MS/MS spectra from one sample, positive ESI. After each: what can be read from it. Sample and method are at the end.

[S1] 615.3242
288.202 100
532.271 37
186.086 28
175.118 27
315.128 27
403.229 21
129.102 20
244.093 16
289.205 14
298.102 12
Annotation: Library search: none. No confident formula. Retention 3.6 min.

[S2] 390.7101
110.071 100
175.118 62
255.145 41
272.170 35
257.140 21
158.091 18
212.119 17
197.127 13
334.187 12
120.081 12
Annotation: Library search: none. No confident formula. Low-mass fragments fit 120.081 C8H10N+, 110.071 C5H8N3+. Retention 3.2 min.

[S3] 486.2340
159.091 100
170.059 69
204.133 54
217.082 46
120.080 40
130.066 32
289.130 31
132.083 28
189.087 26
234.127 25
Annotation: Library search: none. No confident formula. Low-mass fragments fit 159.091 C10H11N2+. Retention 3.5 min.

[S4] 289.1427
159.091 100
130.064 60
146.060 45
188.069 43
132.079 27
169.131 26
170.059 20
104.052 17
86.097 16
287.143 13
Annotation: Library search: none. No confident formula. Low-mass fragments fit 159.091 C10H11N2+, 130.064 C9H8N+, 86.097 C5H12N+. Retention 3.4 min.

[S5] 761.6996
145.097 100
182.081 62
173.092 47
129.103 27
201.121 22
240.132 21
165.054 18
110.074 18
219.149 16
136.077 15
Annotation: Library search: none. No confident formula. Low-mass fragments fit 145.097 C6H13N2O2+. Retention 3.6 min.

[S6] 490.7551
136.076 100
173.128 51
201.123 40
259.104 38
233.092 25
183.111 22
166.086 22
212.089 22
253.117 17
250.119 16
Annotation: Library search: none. No confident formula. Low-mass fragments fit 173.128 C8H17N2O2+, 136.076 C8H10NO+. Retention 3.5 min.

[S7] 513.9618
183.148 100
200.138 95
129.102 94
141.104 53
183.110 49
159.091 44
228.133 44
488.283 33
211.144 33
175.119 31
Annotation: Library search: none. No confident formula. Low-mass fragments fit 129.102 C6H13N2O+. Retention 3.5 min.

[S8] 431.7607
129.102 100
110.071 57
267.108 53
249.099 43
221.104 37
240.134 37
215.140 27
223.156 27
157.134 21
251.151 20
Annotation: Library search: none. No confident formula. Low-mass fragments fit 157.134 C8H17N2O+, 129.102 C6H13N2O+. Retention 3.3 min.

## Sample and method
Organism: Mus musculus
Instrument: impact
Study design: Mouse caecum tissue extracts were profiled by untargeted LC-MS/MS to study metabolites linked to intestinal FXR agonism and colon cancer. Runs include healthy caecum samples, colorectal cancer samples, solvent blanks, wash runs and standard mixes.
Sample: method: C18 RP-UHPLC, Bruker Maxis Impact, positive ESI; health: colorectal cancer; material: caecum tissue; extract: methanol-water (1:1)
Data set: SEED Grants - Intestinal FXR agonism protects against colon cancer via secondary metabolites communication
Keywords: SEED Grants, Mouse, GNPS, Metabolomics
Accession: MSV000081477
